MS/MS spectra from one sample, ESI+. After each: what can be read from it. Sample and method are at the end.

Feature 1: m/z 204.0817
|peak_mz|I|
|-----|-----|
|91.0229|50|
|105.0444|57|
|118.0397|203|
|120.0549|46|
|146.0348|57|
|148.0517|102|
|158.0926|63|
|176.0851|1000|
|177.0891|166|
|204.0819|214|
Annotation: No confident formula. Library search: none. Retention 1.0 min.

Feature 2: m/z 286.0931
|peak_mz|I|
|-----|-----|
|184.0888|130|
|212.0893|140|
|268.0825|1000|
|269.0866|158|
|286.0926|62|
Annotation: Losses from the precursor: H2O to 268.0825. Ranked ion formulas (unconfirmed): C12H16NO7+ (score 0.92, explains 56%). The first would be C12H15NO7 as [M+H]+. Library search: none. Retention 4.1 min.

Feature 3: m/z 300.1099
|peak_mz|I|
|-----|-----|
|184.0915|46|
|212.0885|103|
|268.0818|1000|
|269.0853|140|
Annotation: Ranked ion formulas (unconfirmed): C13H18NO7+ (score 0.10, explains 64%). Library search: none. Retention 4.2 min.

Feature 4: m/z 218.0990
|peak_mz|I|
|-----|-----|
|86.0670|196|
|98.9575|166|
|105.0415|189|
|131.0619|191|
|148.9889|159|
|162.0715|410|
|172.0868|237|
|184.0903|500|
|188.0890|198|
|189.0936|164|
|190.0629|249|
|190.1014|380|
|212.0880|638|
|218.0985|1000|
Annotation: Losses from the precursor: CH2O to 188.0890. No confident formula. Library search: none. Retention 4.5 min.

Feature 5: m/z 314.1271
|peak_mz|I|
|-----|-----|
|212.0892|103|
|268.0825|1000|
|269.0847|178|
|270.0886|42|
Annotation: No confident formula. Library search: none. Retention 5.0 min.

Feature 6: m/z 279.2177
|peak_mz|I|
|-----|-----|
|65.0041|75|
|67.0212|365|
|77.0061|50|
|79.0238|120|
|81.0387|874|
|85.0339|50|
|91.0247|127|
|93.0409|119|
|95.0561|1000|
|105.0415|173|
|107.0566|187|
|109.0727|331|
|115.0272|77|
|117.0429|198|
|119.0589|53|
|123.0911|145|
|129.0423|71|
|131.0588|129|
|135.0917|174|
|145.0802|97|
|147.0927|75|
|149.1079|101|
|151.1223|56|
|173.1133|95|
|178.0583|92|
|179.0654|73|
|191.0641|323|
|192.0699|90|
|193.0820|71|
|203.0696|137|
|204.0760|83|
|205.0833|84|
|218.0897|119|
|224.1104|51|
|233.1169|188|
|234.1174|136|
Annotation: Low-mass fragments fit 151.1223 C9H15N2+, 135.0917 C8H11N2+, 123.0911 C7H11N2+. No confident formula. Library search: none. Retention 5.0 min.

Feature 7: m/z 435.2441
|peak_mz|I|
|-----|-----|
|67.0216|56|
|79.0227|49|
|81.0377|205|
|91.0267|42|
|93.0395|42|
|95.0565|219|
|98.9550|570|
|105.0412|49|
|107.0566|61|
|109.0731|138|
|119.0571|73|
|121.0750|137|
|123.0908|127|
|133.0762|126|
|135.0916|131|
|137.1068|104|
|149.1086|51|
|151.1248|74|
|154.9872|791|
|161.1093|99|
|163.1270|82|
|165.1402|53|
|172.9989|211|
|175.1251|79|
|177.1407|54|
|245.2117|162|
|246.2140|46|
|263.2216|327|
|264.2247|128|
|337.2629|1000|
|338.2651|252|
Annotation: Low-mass fragments fit 137.1068 C8H13N2+, 135.0916 C8H11N2+, 133.0762 C8H9N2+, 123.0908 C7H11N2+. No confident formula. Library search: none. Retention 5.1 min.

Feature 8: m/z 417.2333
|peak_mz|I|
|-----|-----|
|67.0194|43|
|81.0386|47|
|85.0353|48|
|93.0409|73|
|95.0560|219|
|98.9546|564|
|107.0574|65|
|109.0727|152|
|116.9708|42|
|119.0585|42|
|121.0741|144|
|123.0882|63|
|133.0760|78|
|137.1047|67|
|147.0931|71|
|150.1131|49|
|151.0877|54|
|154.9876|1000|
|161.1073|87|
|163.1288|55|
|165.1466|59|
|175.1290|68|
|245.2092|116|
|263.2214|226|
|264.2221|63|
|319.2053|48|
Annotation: Low-mass fragments fit 161.1073 C10H13N2+, 133.0760 C8H9N2+. No confident formula. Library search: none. Retention 5.1 min.

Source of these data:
Acquired on: impact HD
Run type: pooled QC
Dataset: Mount Pisgah Mushrooms 2019 Samples
MassIVE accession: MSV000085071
